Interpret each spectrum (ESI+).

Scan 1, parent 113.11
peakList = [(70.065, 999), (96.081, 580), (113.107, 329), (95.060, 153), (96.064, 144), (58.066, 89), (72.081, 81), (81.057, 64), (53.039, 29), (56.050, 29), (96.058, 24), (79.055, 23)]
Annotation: Unknown. Retention 11.0 min.

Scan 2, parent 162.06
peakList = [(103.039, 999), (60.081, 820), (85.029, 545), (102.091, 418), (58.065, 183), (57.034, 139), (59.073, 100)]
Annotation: By mass alone: 102.091 C5H12NO+, 85.029 C4H5O2+, 60.081 C3H10N+, 58.065 C3H8N+, 57.034 C3H5O+. Retention 11.0 min.

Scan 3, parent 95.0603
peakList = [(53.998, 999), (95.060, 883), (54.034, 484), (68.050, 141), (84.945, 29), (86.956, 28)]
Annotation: By mass alone: 68.050 C4H6N+. Retention 11.0 min.

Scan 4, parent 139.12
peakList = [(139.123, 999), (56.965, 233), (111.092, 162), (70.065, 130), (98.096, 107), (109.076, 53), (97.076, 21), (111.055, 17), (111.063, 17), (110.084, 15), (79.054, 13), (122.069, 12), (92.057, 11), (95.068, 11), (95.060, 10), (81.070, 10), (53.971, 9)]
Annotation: The ion at 70.065 would be the monomer if this is a proton-bound dimer. Retention 11.0 min.

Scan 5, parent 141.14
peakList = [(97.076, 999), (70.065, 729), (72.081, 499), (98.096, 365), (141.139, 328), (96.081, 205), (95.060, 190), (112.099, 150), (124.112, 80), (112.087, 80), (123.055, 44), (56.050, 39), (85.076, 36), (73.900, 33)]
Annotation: By mass alone: 124.112 C8H14N+, 98.096 C6H12N+, 97.076 C5H9N2+, 96.081 C6H10N+, 72.081 C4H10N+, 70.065 C4H8N+. Retention 11.0 min.

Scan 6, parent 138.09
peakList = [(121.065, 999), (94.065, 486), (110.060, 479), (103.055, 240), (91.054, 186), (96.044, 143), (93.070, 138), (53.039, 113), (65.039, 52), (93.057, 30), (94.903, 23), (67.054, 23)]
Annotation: By mass alone: 121.065 C8H9O+, 110.060 C6H8NO+, 96.044 C5H6NO+, 94.065 C6H8N+, 93.070 C7H9+, 91.054 C7H7+, 65.039 C5H5+, 53.039 C4H5+. Retention 11.0 min.

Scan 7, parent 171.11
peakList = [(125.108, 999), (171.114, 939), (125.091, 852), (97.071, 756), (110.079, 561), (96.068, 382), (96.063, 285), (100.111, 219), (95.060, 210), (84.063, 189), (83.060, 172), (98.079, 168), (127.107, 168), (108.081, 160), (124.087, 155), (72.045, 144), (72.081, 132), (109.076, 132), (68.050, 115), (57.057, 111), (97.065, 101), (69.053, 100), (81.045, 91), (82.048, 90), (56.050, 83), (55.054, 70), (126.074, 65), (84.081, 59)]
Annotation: By mass alone: 124.087 C6H10N3+, 95.060 C5H7N2+, 72.081 C4H10N+. Retention 11.1 min.

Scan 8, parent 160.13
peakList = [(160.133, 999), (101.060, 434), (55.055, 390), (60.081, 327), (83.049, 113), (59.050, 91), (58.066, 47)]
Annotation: No annotation. Retention 11.1 min.

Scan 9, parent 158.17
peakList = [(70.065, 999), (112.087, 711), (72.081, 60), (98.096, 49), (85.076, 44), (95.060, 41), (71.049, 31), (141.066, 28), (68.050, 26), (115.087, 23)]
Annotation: Not annotated. Retention 11.1 min.

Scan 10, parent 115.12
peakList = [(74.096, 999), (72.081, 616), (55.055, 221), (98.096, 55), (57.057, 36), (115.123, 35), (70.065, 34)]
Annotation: Unassigned. Retention 11.1 min.

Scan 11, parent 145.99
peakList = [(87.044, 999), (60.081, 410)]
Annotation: Likely inorganic or metal-containing ion. This scan alone may not settle the call. Confidence 0.70. Retention 11.1 min.

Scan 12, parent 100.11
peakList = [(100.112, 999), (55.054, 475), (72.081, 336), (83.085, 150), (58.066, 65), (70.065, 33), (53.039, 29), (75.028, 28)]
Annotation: By mass alone: 83.085 C6H11+, 72.081 C4H10N+, 70.065 C4H8N+. Retention 11.1 min.

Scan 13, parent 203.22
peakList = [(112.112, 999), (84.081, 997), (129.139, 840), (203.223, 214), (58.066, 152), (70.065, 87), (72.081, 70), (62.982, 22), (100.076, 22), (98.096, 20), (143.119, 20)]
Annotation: Unassigned. Retention 11.1 min.

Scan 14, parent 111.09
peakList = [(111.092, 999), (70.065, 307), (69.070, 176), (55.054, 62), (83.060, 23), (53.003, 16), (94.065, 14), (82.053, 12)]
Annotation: By mass alone: 83.060 C4H7N2+, 70.065 C4H8N+, 69.070 C5H9+, 55.054 C4H7+. Retention 11.1 min.

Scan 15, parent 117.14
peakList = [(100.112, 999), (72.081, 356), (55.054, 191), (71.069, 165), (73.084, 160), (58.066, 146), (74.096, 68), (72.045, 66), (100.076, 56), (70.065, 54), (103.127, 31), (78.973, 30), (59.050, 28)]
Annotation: By mass alone: 100.112 C6H14N+, 74.096 C4H12N+, 72.081 C4H10N+, 58.066 C3H8N+. Retention 11.1 min.

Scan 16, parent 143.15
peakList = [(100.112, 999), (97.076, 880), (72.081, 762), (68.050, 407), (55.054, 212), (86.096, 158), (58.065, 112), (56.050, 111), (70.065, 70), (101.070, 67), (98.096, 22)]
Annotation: The ion at 72.081 would be the monomer if this is a proton-bound dimer. Retention 11.2 min.

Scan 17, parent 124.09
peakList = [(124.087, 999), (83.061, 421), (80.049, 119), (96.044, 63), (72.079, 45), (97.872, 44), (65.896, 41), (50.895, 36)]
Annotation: Unknown. Retention 11.2 min.

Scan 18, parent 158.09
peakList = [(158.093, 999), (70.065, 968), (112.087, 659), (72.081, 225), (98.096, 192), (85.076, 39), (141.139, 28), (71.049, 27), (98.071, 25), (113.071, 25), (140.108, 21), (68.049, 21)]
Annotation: Unknown. Retention 11.2 min.

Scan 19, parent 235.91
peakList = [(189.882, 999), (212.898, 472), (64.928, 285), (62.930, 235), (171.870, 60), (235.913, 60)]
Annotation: Likely inorganic or metal-containing ion. Confidence 0.80. Retention 11.2 min.

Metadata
Source: Homo sapiens
MS platform: Q Exactive
Clinical group: resistant hypertension patients
Method: pHILIC, Q Exactive, positive mode MS/MS
Extract: chloroform/methanol/water (1:3:1)
Material: urine
Smoking: ExSmoker
Data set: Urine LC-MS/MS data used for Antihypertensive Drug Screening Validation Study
